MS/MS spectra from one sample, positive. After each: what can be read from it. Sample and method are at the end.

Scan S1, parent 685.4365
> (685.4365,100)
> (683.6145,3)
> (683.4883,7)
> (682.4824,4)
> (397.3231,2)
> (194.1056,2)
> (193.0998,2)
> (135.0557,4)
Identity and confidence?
Ion formula C42H63NaO4P+; adduct and structure open. This ion alone may not settle the call. RT = 7.4 min

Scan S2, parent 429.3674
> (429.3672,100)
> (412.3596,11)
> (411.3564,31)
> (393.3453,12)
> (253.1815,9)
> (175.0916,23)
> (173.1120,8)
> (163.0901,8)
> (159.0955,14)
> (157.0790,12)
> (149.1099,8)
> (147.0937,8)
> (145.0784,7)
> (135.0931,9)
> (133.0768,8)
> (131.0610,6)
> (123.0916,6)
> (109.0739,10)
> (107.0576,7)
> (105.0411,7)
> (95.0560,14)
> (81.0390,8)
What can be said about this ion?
Losses from the precursor: H2O to 411.3564, 2 H2O to 393.3453. Low-mass fragments fit 123.0916 C7H11N2+. No formula scored well. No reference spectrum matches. RT = 7.0 min

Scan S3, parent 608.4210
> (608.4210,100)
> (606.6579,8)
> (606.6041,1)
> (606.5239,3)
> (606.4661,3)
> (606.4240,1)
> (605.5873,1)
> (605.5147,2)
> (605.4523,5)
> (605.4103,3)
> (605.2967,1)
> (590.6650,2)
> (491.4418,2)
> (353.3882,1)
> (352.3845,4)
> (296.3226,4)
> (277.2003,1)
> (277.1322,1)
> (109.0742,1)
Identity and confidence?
Ion formula probably C36H60NNaO3P+. This ion alone may not settle the call. RT = 7.9 min

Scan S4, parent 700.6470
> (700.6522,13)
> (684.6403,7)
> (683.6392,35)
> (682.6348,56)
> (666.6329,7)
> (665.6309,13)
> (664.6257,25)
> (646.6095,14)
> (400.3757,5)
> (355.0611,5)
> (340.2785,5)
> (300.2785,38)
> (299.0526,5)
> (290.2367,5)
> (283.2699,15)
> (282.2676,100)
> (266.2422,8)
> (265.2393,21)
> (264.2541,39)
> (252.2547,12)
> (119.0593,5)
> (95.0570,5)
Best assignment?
Ion formula probably C42H86NO6+. This scan alone may not settle the call. RT = 7.3 min

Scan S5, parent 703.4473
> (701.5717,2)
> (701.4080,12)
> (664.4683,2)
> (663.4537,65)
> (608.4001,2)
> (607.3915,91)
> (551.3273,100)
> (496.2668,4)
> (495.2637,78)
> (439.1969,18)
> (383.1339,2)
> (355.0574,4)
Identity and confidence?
Ion formula probably C42H65NaO5P+. RT = 8.5 min.
Peak formulas, by exact mass: 663.4537 C42H64O4P+ loss of HNaO | 607.3915 C38H56O4P+ loss of C4H9NaO | 495.2637 C28H41NaO4P+

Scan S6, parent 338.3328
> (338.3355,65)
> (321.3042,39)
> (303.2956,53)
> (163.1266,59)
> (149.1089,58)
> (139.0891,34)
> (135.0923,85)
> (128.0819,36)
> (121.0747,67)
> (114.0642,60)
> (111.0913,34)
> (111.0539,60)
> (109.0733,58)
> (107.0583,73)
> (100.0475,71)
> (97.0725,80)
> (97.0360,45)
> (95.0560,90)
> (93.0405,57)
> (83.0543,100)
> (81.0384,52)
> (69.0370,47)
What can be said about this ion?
Losses from the precursor: H2O + NH3 to 303.2956. Low-mass fragments fit 128.0819 C5H10N3O+, 111.0913 C6H11N2+. No formula scored well. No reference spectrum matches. RT = 6.8 min

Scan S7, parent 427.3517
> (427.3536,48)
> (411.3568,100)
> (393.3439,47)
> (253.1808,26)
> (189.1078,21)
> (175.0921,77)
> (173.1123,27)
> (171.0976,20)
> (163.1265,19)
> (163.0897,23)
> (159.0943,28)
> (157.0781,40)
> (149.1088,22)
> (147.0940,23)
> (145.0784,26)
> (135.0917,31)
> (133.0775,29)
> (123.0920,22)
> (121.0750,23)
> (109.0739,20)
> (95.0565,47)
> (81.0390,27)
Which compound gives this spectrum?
Low-mass fragments fit 135.0917 C8H11N2+, 123.0920 C7H11N2+. No formula scored well. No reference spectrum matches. RT = 6.9 min

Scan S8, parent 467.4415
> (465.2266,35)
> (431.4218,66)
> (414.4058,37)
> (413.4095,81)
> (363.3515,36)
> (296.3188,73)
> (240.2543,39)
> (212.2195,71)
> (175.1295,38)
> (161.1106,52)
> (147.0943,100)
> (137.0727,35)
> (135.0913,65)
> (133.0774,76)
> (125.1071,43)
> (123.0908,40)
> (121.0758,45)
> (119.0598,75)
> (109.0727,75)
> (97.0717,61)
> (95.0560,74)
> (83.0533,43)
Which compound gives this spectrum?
Losses from the precursor: 3 H2O to 413.4095. Low-mass fragments fit 135.0913 C8H11N2+, 125.1071 C7H13N2+, 121.0758 C7H9N2+. No formula scored well. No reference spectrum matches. RT = 7.6 min

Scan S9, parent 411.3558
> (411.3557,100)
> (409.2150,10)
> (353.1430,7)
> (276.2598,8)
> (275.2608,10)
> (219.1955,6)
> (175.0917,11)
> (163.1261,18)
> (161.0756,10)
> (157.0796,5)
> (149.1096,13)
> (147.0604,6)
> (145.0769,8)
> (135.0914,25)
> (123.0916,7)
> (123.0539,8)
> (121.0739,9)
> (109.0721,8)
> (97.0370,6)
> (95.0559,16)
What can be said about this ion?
Low-mass fragments fit 135.0914 C8H11N2+, 123.0916 C7H11N2+. No formula scored well. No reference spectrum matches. RT = 7.9 min

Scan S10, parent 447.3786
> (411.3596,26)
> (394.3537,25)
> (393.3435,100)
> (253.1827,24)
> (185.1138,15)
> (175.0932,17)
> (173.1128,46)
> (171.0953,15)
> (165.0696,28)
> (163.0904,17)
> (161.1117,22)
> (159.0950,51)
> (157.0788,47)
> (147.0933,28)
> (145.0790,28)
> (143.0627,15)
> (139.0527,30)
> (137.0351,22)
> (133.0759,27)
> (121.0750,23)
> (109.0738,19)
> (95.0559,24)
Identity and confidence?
Low-mass fragments fit 133.0759 C8H9N2+. No formula scored well. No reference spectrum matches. RT = 7.0 min

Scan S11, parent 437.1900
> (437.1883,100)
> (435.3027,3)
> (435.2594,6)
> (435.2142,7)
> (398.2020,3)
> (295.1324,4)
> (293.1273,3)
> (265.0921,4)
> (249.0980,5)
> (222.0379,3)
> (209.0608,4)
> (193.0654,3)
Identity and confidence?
Ion formula probably C25H29N2O3S+. This scan alone may not settle the call. RT = 8.9 min

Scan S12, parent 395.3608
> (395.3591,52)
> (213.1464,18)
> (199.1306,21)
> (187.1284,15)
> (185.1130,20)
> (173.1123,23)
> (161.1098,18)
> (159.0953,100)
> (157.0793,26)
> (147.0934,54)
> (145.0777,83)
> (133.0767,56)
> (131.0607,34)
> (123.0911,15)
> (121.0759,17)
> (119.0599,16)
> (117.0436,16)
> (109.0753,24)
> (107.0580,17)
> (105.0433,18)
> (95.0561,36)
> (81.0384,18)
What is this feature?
Low-mass fragments fit 131.0607 C8H7N2+, 121.0759 C7H9N2+, 119.0599 C7H7N2+. No formula scored well. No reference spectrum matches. RT = 6.9 min

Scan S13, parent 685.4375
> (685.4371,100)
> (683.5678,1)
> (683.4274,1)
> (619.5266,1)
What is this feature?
Ion formula C42H63NaO4P+; adduct and structure open. This ion alone may not settle the call. RT = 8.3 min

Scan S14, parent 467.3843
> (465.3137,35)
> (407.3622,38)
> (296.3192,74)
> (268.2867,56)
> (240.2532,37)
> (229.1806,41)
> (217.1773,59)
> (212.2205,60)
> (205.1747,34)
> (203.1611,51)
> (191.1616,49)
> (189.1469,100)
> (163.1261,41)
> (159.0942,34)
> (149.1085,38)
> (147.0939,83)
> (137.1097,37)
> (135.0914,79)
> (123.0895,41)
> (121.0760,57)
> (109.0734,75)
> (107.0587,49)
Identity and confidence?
Losses from the precursor: C2H4O2 to 407.3622. Low-mass fragments fit 135.0914 C8H11N2+, 121.0760 C7H9N2+. No formula scored well. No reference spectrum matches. RT = 7.3 min

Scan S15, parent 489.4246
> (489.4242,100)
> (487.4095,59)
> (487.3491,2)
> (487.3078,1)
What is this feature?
Tentative formulas, best first: C31H57N2S+ (score 0.11, explains 56%). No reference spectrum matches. RT = 7.6 min

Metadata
Sample origin: Trachymyrmex septentrionalis and its fungal garden
Mass spectrometer: impact HD
Extract: dichloromethane:methanol 2:1
Material: fungus garden
Latitude and longitude as deposited: 39.78 N, 74.63 W
Data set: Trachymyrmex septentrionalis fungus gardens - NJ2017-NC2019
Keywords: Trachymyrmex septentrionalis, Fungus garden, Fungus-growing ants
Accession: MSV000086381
